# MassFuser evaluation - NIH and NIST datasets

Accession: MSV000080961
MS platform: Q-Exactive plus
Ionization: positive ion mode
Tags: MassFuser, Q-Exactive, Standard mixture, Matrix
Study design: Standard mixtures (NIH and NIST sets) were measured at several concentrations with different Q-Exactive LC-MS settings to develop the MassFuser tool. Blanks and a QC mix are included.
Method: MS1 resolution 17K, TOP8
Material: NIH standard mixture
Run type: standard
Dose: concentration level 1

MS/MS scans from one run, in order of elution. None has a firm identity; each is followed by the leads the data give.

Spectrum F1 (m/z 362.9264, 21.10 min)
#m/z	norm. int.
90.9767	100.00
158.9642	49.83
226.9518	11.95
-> Reads as salt cluster ion (C5H5O10Na6+).

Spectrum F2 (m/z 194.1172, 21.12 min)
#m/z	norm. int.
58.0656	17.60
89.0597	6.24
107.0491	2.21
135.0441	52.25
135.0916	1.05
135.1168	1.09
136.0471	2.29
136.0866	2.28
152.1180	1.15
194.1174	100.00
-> Tentatively (4-carboxyphenyl)methyl-trimethylazanium, C[N+](C)(C)Cc1ccc(C(=O)O)cc1 (C11H16NO2, [M]+).
Candidates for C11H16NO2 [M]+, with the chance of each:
- (4-carboxyphenyl)methyl-trimethylazanium, C[N+](C)(C)Cc1ccc(C(=O)O)cc1, p=56%
- (3-carboxyphenyl)methyl-trimethylazanium, C[N+](C)(C)Cc1cccc(C(=O)O)c1, p=6%
- something else, p=38%
Fragment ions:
- 58.0656 = C3H8N+
- 107.0491 = C7H7O+ loss of C4H9NO
- 135.0441 = C8H7O2+ loss of C3H9N
- 194.1174 = precursor

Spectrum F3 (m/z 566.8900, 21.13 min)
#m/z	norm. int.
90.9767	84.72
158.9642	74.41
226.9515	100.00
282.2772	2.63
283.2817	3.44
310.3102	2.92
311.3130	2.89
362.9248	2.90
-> Reads as inorganic or metal-containing ion.

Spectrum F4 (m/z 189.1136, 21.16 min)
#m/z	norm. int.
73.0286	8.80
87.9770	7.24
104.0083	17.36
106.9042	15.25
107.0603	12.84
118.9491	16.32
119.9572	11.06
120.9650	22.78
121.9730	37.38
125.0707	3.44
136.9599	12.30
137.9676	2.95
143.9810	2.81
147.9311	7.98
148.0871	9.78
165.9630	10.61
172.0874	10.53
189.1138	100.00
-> Reads as inorganic or metal-containing ion. This scan alone may not settle the call.

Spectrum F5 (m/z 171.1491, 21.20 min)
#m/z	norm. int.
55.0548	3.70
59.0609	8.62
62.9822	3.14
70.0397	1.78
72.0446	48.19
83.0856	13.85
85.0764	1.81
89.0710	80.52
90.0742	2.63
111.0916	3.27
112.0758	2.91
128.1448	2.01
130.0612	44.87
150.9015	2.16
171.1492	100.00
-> Ion C9H19N2O+, likely [M+H]+ of C9H18N2O; structure open.
Candidates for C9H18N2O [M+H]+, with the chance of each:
- 3-Cyclohexyl-1,1-dimethylurea, CN(C)C(=O)NC1CCCCC1, p=15%
- something else, p=85%
Fragment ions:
- 55.0548 = C4H7+
- 59.0609 = C2H7N2+
- 72.0446 = C3H6NO+ loss of C6H13N
- 83.0856 = C6H11+ loss of C3H8N2O
- 89.0710 = C3H9N2O+ loss of C6H10
- 111.0916 = C6H11N2+ loss of C3H8O
- 171.1492 = precursor

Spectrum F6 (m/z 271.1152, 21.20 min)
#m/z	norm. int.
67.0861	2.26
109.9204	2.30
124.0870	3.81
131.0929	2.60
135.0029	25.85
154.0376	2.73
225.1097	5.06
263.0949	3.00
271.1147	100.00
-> Losses from the precursor: CH2O2 to 225.1097. Small ions: 124.0870 C6H10N3+. Formula: undetermined. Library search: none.

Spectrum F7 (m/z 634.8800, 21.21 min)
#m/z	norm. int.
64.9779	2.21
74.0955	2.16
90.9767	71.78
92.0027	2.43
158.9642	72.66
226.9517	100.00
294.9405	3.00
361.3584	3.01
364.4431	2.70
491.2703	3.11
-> Reads as inorganic or metal-containing ion.

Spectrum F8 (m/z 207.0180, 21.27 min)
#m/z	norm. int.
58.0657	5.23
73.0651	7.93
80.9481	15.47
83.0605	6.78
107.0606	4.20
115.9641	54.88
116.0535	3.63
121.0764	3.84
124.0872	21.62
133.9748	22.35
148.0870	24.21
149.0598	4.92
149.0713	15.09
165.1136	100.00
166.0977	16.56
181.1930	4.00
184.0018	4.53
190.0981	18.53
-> Small ions: 83.0605 C4H7N2+, 58.0657 C3H8N+. Formula: undetermined. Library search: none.

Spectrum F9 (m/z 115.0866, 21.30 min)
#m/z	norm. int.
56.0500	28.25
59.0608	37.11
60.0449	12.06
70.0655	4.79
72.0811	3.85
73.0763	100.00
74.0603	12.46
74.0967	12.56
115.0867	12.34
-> Ion C5H11N2O+, likely [M+H]+ of C5H10N2O; structure open.
Candidates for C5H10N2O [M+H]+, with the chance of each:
- N-(1-aminopropylidene)acetamide, CCC(N)=NC(C)=O, p=12%
- N-ethanimidoyl-N-methylacetamide, CC(=N)N(C)C(C)=O, p=5%
- something else, p=83%
Fragment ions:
- 56.0500 = C3H6N+ loss of C2H5NO
- 59.0608 = C2H7N2+ loss of C3H4O
- 60.0449 = C2H6NO+ loss of C3H5N
- 70.0655 = C4H8N+ loss of CH3NO
- 73.0763 = C3H9N2+ loss of C2H2O
- 74.0603 = C3H8NO+ loss of C2H3N
- 115.0867 = precursor

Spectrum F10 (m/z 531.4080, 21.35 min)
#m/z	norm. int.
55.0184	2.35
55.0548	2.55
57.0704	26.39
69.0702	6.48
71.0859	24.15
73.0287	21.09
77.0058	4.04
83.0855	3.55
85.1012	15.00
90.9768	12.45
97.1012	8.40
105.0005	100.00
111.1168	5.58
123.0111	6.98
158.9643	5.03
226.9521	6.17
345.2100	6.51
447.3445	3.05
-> Likely CCCCCCCCCCCCOC(=O)CCSCCC(=O)OCCCCCCC(O)CCCCC or a close isomer (C30H58O5S, [M+H]+). Class: Carboxylic acids and derivatives.
Candidates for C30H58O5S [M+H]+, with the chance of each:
- Didodecyl 3,3'-sulphinylbispropionate, CCCCCCCCCCCCOC(=O)CC[S+]([O-])CCC(=O)OCCCCCCCCCCCC, p=30%
- CCCCCCCCCCCCOC(=O)CCSCCC(=O)OCCCCCCC(O)CCCCC, p=5%
- CCCCCCCCCCCCOC(=O)CCSCC(O)C(=O)OCCCCCCCCCCCC, p=4%
- CC(C)CCCCCCCCCOC(=O)CC[S+]([O-])CCC(=O)OCCCCCCCCCC(C)C (in silico), p=3%
- CCCCCCCCCCCCOC(=O)CCSCCC(=O)OCCCCCCCCCCCCO (in silico), p=3%
- something else, p=55%
Fragment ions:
- 57.0704 = C4H9+
- 69.0702 = C5H9+
- 71.0859 = C5H11+
- 73.0287 = C3H5O2+
- 77.0058 = C2H5OS+
- 85.1012 = C6H13+
- 97.1012 = C7H13+
- 105.0005 = C3H5O2S+
- 111.1168 = C8H15+
- 123.0111 = C3H7O3S+
- 345.2100 = C18H33O4S+

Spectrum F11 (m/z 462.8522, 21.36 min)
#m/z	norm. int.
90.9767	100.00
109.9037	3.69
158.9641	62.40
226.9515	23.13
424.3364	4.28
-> Reads as salt cluster ion (C4H8O10Cl2Na6K+).

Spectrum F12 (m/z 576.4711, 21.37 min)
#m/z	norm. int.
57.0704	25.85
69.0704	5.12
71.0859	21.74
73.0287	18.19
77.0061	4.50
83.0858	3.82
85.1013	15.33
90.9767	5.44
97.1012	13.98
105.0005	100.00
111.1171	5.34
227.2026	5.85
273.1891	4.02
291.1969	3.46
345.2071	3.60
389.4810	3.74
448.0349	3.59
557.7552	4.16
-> Small ions: 111.1171 C8H15+, 97.1012 C7H13+, 85.1013 C6H13+, 73.0287 C3H5O2+, 71.0859 C5H11+, 69.0704 C5H9+, 57.0704 C4H9+. Formula: undetermined. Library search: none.

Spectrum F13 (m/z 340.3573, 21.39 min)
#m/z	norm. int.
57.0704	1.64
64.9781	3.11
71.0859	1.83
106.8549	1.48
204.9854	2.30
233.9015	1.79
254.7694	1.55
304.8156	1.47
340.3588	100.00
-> Best ion formula, uncertain: C22H46NO+.

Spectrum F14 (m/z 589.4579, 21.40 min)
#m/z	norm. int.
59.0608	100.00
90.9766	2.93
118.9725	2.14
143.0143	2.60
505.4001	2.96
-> Best ion formula, uncertain: C35H61N2O5+.
Fragment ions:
- 59.0608 = C2H7N2+

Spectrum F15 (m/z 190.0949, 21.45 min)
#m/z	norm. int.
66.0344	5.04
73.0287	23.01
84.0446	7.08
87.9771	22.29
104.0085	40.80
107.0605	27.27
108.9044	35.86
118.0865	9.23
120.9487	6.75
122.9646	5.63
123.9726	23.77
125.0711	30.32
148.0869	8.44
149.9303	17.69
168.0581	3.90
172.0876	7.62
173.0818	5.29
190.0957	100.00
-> Small ions: 148.0869 C8H10N3+, 125.0711 C6H9N2O+, 118.0865 C5H12NO2+, 107.0605 C6H7N2+, 84.0446 C4H6NO+, 66.0344 C4H4N+. Often a marker: 84.0446 (glutamate or glutamine fragment); isomers are possible. Formula: undetermined. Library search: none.

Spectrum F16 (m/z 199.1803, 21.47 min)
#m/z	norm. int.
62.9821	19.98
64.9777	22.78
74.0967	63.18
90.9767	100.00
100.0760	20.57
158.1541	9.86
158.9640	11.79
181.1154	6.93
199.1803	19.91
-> Best ion formula, uncertain: C11H23N2O+. This spectrum alone may not be enough to confirm it. Some main peaks are unassigned, so the spectrum may be mixed.

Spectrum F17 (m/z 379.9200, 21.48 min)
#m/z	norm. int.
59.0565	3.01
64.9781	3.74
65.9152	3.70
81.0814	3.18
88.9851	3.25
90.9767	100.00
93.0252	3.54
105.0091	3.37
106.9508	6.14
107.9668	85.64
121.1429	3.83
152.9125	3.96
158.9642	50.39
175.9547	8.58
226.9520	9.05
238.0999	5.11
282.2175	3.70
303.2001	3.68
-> Reads as inorganic or metal-containing ion.

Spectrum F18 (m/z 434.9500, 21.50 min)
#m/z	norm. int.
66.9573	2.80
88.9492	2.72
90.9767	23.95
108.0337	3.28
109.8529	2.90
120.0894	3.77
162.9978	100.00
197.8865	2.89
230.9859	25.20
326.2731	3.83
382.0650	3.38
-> Reads as inorganic or metal-containing ion.

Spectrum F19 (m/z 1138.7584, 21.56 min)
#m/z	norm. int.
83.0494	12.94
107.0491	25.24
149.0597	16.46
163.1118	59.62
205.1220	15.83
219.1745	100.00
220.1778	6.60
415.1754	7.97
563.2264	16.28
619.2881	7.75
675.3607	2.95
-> Small ions: 163.1118 C11H15O+, 107.0491 C7H7O+, 83.0494 C5H7O+. Formula: undetermined. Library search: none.

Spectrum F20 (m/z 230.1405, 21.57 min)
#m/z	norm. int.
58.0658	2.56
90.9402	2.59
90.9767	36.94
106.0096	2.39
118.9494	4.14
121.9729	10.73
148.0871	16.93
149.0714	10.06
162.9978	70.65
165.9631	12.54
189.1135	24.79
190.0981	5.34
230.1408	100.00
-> Best ion formula, uncertain: C12H16N5+. This spectrum alone may not be enough to confirm it.

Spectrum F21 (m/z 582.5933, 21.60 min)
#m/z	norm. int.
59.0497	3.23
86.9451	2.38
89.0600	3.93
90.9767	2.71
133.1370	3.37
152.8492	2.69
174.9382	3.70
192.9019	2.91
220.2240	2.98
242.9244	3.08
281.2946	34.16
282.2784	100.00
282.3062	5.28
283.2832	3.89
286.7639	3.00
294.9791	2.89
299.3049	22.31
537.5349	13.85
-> Tentatively N-[2-(hexadecanoylamino)ethyl]octadecanamide, CCCCCCCCCCCCCCCCCC(=O)NCCNC(=O)CCCCCCCCCCCCCCC or a related isomer (C36H72N2O2, [M+NH4]+).
Candidates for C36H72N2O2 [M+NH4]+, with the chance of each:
- N-[2-(hexadecanoylamino)ethyl]octadecanamide, CCCCCCCCCCCCCCCCCC(=O)NCCNC(=O)CCCCCCCCCCCCCCC, p=63%
- something else, p=37%
Fragment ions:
- 281.2946 = C18H37N2+
- 282.2784 = C18H36NO+
- 299.3049 = C18H39N2O+
- 537.5349 = C34H69N2O2+ loss of C2H7N

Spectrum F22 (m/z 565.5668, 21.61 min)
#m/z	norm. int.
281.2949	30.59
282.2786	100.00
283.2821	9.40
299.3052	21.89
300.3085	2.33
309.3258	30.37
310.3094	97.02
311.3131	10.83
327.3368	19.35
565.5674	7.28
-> Likely N-[2-(hexadecanoylamino)ethyl]octadecanamide, CCCCCCCCCCCCCCCCCC(=O)NCCNC(=O)CCCCCCCCCCCCCCC or a close isomer (C36H72N2O2, [M+H]+). Class: Fatty Acyls.
Candidates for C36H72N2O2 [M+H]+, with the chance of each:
- N-[2-(hexadecanoylamino)ethyl]octadecanamide, CCCCCCCCCCCCCCCCCC(=O)NCCNC(=O)CCCCCCCCCCCCCCC, p=73%
- something else, p=27%
Fragment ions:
- 281.2949 = C18H37N2+
- 282.2786 = C18H36NO+
- 299.3052 = C18H39N2O+
- 309.3258 = C20H41N2+
- 310.3094 = C20H40NO+
- 327.3368 = C20H43N2O+
- 565.5674 = precursor

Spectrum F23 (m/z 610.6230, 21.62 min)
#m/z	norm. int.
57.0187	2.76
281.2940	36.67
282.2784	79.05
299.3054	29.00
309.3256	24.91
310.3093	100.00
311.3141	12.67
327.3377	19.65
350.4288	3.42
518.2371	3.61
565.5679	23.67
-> Formula candidates: C38H80N3O2+, score 0.36. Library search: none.

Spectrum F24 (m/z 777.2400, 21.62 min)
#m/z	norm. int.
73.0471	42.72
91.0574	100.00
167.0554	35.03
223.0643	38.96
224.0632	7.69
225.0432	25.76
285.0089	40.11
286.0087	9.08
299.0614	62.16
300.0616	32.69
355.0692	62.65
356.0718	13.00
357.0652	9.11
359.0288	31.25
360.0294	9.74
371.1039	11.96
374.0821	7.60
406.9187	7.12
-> Reads as siloxane background ion.

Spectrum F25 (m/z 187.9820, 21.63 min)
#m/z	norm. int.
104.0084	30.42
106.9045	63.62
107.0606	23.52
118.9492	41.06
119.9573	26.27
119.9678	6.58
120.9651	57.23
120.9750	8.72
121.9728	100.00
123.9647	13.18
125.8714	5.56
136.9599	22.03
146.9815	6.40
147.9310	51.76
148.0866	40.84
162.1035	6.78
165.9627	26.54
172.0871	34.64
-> Reads as inorganic or metal-containing ion.
